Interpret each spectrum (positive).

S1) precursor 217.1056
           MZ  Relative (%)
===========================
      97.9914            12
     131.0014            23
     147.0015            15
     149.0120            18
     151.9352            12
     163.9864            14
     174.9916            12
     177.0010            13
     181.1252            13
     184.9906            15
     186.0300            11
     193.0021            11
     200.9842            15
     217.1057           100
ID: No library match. No formula scored well. Retention 7.9 min.

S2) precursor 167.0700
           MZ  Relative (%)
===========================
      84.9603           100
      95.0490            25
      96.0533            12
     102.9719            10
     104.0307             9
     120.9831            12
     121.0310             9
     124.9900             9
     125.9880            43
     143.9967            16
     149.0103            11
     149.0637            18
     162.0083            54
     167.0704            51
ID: Ion formula probably C9H11O3+. Much of the strong signal is not assigned to this ion. Retention 7.4 min.

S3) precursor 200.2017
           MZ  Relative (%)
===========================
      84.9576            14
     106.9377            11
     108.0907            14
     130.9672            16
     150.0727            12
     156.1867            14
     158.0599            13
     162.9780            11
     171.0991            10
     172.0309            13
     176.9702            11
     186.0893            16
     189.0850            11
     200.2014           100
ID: Ion formula probably C12H26NO+. This scan alone may not settle the call. Much of the strong signal is not assigned to this ion. Retention 8.0 min.

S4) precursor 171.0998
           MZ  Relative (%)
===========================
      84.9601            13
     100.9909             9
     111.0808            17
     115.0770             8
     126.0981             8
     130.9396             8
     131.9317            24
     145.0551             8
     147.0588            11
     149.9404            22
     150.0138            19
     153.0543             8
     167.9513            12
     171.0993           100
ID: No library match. No formula scored well. Retention 8.0 min.

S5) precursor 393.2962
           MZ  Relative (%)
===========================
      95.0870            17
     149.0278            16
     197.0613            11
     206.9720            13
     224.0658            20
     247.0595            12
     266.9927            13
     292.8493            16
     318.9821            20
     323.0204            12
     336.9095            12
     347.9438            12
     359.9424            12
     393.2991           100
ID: Ion formula probably C22H42NaO4+. This ion alone may not settle the call. Much of the strong signal is not assigned to this ion. Retention 7.2 min.

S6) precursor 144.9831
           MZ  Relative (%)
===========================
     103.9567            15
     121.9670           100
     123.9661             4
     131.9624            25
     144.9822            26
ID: Likely inorganic or metal-containing ion. This scan alone may not settle the call. Confidence 0.67. Retention 7.5 min.

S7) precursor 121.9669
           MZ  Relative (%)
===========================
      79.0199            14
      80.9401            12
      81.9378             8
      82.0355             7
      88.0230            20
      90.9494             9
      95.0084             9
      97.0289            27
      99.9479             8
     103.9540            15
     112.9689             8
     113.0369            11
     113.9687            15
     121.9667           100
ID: Likely inorganic or metal-containing ion. This scan alone may not settle the call. Confidence 0.78. Retention 7.9 min.

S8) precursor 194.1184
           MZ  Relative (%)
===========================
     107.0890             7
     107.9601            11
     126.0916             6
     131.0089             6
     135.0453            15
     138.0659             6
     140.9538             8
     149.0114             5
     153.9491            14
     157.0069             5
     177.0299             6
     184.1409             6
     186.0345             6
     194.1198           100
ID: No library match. No formula scored well. Losses from the precursor: C3H9N to 135.0453. Retention 7.8 min.

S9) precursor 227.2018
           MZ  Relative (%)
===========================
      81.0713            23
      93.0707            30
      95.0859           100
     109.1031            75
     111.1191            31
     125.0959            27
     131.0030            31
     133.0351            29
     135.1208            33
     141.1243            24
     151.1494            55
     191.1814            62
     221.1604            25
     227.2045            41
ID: Ion formula probably C14H27O2+. This scan alone may not settle the call. Much of the strong signal is not assigned to this ion. Retention 7.4 min.

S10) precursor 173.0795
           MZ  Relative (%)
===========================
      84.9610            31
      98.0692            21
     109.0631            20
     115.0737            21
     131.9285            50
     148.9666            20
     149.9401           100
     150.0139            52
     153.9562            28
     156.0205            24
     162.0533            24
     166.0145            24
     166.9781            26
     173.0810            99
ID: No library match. No formula scored well. Losses from the precursor: CH2O2 + H2O to 109.0631. Retention 7.3 min.

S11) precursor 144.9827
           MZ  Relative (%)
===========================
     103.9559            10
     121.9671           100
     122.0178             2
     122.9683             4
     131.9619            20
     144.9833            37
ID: Ion formula probably C5H2N2NaS+. The call may need more than this one scan. Much of the strong signal is not assigned to this ion. Retention 6.9 min.

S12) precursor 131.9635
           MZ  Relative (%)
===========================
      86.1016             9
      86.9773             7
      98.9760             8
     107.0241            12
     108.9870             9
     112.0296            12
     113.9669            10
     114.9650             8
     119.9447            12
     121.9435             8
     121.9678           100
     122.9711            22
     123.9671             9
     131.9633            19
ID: Likely inorganic or metal-containing ion. Confidence 0.65. Retention 8.0 min.

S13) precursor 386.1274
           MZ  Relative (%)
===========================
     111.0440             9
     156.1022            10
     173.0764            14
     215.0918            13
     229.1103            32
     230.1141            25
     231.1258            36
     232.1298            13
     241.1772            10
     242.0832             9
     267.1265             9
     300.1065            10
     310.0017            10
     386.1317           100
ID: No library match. Ranked ion formulas (unconfirmed): C17H24NO7S+ (score 0.21, explains 73%). Retention 6.9 min.

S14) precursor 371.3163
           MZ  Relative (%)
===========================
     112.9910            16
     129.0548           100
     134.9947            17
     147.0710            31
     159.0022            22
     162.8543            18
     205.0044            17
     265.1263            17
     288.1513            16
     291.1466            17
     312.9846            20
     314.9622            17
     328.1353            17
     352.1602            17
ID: Ion formula probably C22H43O4+. Much of the strong signal is not assigned to this ion. Retention 7.6 min.

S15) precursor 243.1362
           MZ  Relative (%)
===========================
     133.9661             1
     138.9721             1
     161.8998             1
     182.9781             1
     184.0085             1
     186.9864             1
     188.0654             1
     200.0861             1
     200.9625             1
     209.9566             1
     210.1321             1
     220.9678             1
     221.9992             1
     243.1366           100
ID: Ion formula probably C14H20NaO2+. This ion alone may not settle the call. Retention 8.1 min.

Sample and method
MS platform: maXis 4G
Study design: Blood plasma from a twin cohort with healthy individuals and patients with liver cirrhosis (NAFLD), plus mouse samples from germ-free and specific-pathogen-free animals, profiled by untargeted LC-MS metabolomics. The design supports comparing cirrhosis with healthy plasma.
Run details: run type: blank
Project: Nobel twin study blood plasma
Tags: blood, serum, twins, NAFLD, Cirrhosis
